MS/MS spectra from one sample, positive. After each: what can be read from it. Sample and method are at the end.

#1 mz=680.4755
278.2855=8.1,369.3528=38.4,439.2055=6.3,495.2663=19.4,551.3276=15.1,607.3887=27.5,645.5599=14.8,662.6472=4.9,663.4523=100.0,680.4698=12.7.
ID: [M+NH4]+ of C42H63O4P; probably Tris(2,4-di-tert-butylphenyl)phosphate, CC(C)(C)c1ccc(OP(=O)(Oc2ccc(C(C)(C)C)cc2C(C)(C)C)Oc2ccc(C(C)(C)C)cc2C(C)(C)C)c(C(C)(C)C)c1 or a near isomer. Class: Organic phosphoric acids and derivatives. (p = 0.74). RT 9.1 min.
Peaks: 663.4523 C42H64O4P+ | 607.3887 C38H56O4P+ | 551.3276 C34H48O4P+ | 495.2663 C30H40O4P+ | 439.2055 C26H32O4P+ | 369.3528 C27H45+ | 278.2855 C19H36N+
Ranked candidates for C42H63O4P [M+NH4]+: Tris(2,4-di-tert-butylphenyl)phosphate, CC(C)(C)c1ccc(OP(=O)(Oc2ccc(C(C)(C)C)cc2C(C)(C)C)Oc2ccc(C(C)(C)C)cc2C(C)(C)C)c(C(C)(C)C)c1 0.35 | tris(3,5-ditert-butylphenyl) phosphate, CC(C)(C)c1cc(OP(=O)(Oc2cc(C(C)(C)C)cc(C(C)(C)C)c2)Oc2cc(C(C)(C)C)cc(C(C)(C)C)c2)cc(C(C)(C)C)c1 0.04 | other 0.61

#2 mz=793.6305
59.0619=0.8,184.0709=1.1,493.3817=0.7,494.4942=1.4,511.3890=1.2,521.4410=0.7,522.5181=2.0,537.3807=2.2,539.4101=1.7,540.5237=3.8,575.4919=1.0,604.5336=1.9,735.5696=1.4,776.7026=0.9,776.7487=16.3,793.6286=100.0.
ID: Ion formula C49H86NaO6+; adduct and structure open. Another ion of the same compound would help confirm this. RT 9.6 min.

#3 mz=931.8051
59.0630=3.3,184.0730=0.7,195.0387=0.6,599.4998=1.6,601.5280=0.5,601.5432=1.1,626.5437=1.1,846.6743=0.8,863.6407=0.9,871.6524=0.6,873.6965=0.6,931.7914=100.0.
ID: Ion formula C57H107N2O7+; adduct and structure open. Another ion of the same compound would help confirm this. RT 9.7 min.

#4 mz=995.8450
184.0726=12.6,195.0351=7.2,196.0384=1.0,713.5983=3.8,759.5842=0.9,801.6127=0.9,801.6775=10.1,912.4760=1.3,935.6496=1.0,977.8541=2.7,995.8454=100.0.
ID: Best ion formula, uncertain: C59H116N2O7P+. RT 9.7 min.
Peaks: 995.8454 C59H116N2O7P+ precursor | 801.6775 C47H94O7P+ | 713.5983 C41H82N2O5P+ | 184.0726 C5H15NO4P+

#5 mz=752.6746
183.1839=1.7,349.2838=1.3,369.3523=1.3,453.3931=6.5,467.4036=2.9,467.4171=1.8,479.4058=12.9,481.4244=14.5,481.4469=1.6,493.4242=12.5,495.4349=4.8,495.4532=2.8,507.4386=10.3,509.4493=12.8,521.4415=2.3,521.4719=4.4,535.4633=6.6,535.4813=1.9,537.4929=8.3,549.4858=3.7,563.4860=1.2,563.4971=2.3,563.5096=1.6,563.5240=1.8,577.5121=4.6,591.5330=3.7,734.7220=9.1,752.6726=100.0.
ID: Ion formula C46H90NO6+; adduct and structure open. A better scan would help confirm this. RT 9.7 min.

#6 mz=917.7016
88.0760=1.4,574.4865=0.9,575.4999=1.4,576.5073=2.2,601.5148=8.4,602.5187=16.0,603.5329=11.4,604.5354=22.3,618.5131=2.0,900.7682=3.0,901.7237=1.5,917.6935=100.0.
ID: Best ion formula, uncertain: C57H98KO6+. RT 10.2 min.
Peaks: 917.6935 C57H98KO6+ precursor | 604.5354 C41H73K+• | 603.5329 C39H71O4+ | 602.5187 C41H71K+• | 601.5148 C41H70K+ | 576.5073 C39H69K+•

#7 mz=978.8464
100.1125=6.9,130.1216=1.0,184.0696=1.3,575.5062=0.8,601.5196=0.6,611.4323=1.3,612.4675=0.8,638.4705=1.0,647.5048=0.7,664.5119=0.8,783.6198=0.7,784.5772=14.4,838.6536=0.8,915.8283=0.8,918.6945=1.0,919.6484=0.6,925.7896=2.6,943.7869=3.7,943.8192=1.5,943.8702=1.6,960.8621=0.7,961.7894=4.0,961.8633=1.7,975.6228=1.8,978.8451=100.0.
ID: Best ion formula, uncertain: C63H112NO6+. RT 10.2 min.

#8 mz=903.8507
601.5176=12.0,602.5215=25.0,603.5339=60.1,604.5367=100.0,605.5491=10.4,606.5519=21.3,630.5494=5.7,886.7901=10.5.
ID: Best ion formula, uncertain: C57H111N2O5+. Another ion of the same compound would help confirm this. RT 10.7 min.

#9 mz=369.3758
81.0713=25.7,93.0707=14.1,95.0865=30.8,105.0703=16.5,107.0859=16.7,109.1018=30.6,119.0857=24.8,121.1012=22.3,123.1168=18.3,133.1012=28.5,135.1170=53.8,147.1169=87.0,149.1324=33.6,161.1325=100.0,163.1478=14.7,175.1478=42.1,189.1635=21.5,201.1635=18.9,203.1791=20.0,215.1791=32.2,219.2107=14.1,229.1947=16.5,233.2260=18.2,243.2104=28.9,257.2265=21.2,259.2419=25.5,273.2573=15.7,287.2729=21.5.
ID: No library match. No confident formula. Small ions: 161.1325 C12H17+, 149.1324 C11H17+, 147.1169 C11H15+, 135.1170 C10H15+, 133.1012 C10H13+, 123.1168 C9H15+, 121.1012 C9H13+, 119.0857 C9H11+, 109.1018 C8H13+, 107.0859 C8H11+, 105.0703 C8H9+, 95.0865 C7H11+, 93.0707 C7H9+. RT 10.7 min.

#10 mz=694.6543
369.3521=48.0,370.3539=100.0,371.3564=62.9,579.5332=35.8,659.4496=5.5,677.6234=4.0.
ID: Best ion formula, uncertain: C47H84NO2+. A better scan would help confirm this. RT 10.8 min.

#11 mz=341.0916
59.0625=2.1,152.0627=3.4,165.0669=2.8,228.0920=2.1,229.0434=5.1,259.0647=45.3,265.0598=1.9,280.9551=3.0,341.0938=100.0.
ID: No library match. Formula candidates: C13H17N4O5S+ 0.13. RT 12.2 min.

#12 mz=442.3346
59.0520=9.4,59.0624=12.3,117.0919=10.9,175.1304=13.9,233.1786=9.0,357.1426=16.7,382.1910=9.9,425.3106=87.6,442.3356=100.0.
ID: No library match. No confident formula. Precursor loses NH3 to 425.3106. Small ions: 117.0919 C6H13O2+. RT 17.5 min.

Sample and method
Source: Homo sapiens
Sample metadata: method: positive mode; treatment: before aromatase inhibitor therapy; material: serum; clinical group: stopped therapy within 6 months due to arthralgia; time: baseline
Data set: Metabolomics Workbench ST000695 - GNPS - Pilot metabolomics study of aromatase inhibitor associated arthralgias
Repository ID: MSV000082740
